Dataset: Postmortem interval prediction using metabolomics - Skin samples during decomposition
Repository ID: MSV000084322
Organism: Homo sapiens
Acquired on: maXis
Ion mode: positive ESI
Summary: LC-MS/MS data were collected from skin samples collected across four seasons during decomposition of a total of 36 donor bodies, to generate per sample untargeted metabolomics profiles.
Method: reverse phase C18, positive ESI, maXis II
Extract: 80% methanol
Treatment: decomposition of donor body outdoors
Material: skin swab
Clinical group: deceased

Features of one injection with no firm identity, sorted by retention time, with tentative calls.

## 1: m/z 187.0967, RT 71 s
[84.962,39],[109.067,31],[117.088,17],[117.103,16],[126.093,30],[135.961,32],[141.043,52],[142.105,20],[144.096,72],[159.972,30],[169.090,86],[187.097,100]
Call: Tentative composition C9H15O4+. This scan alone may not settle the call.

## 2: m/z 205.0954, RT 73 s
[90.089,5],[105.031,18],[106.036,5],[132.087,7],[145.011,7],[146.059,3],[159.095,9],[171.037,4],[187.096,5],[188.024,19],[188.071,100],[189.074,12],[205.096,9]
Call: Ion C11H13N2O2+, likely [M+H]+ of C11H12N2O2; structure open.
Peak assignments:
- 205.096 C11H13N2O2+ precursor
- 188.071 C11H10NO2+ (loss of NH3)

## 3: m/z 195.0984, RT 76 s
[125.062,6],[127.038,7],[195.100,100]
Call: Tentative composition C9H16NaO3+. This scan alone may not settle the call.
Peak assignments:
- 195.100 C9H16NaO3+ precursor
- 127.038 C4H8NaO3+ (loss of C5H8)

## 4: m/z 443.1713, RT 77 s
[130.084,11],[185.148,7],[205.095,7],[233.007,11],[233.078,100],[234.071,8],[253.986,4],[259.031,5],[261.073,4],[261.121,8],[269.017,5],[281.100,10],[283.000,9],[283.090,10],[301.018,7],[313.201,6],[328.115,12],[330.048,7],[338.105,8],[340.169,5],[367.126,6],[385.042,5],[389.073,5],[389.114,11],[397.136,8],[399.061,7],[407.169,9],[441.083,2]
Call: Tentative composition C22H28NaO8+. This scan alone may not settle the call.
Peak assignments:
- 261.073 C12H14NaO5+ (loss of C10H14O3)
- 233.078 C11H14NaO4+

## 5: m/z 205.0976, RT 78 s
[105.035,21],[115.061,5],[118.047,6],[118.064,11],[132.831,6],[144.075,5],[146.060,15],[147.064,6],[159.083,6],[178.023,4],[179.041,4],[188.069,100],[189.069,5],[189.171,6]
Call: [M+H]+ of C11H12N2O2; a weak lead is Tryptophan, NC(Cc1c[nH]c2ccccc12)C(=O)O or something close to it. Class: Indoles and derivatives.
Possible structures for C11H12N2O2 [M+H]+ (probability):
- Tryptophan, NC(Cc1c[nH]c2ccccc12)C(=O)O 0.34
- 2-(1H-indol-3-ylmethylamino)acetic acid, O=C(O)CNCc1c[nH]c2ccccc12 0.13
- not listed 0.53
Peak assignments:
- 188.069 C11H10NO2+ (loss of NH3)
- 146.060 C9H8NO+ (loss of C2H5NO)
- 118.064 C8H8N+ (loss of C3H5NO2)
- 105.035 C7H5O+ (loss of C4H8N2O)

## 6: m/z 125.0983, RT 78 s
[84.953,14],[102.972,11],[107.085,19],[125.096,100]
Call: Tentative composition C8H13O+.

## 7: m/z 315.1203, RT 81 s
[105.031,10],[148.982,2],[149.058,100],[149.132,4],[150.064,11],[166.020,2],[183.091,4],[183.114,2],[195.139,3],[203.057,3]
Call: Tentatively Diethylene glycol dibenzoate, O=C(OCCOCCOC(=O)c1ccccc1)c1ccccc1 (C18H18O5, [M+H]+). This scan alone may not settle the call.
Possible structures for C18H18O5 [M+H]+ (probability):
- Diethylene glycol dibenzoate, O=C(OCCOCCOC(=O)c1ccccc1)c1ccccc1 0.63
- not listed 0.37
Peak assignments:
- 149.058 C9H9O2+ (loss of C9H10O3)

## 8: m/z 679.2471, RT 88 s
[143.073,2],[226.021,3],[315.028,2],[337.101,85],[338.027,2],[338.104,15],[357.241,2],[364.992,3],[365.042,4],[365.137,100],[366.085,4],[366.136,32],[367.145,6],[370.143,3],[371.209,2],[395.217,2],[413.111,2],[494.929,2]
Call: Tentative composition C35H35N8O5S+. This scan alone may not settle the call.
Possible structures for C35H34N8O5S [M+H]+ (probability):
- [C-]#[N+]C(=Cc1cc2c(s1)-c1ccc(N(C)CCOC(=O)NCc3ccc(COc4nc(N)nc5nc[nH]c45)cc3)cc1C2(C)C)C(=O)OC 0.16
- COC(=O)C(C#N)=Cc1cc2c(s1)-c1ccc(N(C)CCOC(=O)NCc3ccc(COc4nc(N)nc5nc[nH]c45)cc3)cc1C2(C)C 0.07
- not listed 0.77

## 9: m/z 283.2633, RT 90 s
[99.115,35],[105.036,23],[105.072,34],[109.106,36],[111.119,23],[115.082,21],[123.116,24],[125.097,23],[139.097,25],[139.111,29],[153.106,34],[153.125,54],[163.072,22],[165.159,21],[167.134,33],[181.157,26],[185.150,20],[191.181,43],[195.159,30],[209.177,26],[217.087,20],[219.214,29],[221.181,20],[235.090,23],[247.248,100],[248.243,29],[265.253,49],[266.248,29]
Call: Tentative composition C18H35O2+. Some main peaks are unassigned, so the spectrum may be mixed.

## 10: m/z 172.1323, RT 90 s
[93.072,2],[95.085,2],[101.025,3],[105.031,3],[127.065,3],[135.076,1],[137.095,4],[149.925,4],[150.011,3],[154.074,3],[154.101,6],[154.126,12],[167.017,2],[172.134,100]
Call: The ion is C9H18NO2+.

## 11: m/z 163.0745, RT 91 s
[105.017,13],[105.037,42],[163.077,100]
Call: The ion is C10H11O2+. This scan alone may not settle the call.

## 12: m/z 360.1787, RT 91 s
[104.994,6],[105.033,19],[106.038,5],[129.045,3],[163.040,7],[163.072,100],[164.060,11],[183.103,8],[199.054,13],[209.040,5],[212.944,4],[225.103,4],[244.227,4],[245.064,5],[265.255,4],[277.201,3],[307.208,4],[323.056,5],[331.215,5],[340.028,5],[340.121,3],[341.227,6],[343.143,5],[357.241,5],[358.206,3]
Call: The ion is C20H26NO5+. This scan alone may not settle the call. Some main peaks are unassigned, so the spectrum may be mixed.

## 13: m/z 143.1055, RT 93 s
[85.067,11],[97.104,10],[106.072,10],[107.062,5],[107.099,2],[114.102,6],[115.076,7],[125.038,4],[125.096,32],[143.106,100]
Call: Ion C8H15O2+, likely [M+H]+ of C8H14O2; structure open.

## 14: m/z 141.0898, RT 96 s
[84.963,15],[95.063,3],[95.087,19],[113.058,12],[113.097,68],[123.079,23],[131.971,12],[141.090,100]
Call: Ion C8H13O2+, likely [M+H]+ of C8H12O2; structure open.
Possible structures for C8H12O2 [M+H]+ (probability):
- 1,3-dimethyl-4-oxocyclopentane-1-carbaldehyde, CC1CC(C)(C=O)CC1=O 0.20
- 2-ethyl-3-oxocyclopentane-1-carbaldehyde, CCC1C(=O)CCC1C=O 0.11
- 3-ethyl-2-hydroxy-4-methylcyclopent-2-en-1-one, CCC1=C(O)C(=O)CC1C 0.07
- 2,2,4,4-Tetramethylcyclobutanedione, CC1(C)C(=O)C(C)(C)C1=O 0.03
- not listed 0.59
Peak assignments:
- 141.090 C8H13O2+ precursor
- 123.079 C8H11O+ (loss of H2O)
- 113.097 C7H13O+ (loss of CO)
- 95.087 C7H11+ (loss of CH2O2)

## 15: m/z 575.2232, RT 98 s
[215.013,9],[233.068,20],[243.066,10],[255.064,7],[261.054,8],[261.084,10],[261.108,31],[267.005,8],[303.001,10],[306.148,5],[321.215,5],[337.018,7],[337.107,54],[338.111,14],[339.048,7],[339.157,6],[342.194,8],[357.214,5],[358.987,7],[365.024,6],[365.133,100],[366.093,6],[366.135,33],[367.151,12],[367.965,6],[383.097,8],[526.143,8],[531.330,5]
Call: Ion C31H36NaO9+, likely [M+Na]+ of C31H36O9; structure open. This scan alone may not settle the call.
Peak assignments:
- 365.133 C20H22NaO5+
- 365.024 C17H10NaO8+
- 261.108 C13H18NaO4+
- 243.066 C14H11O4+
- 233.068 C9H13O7+
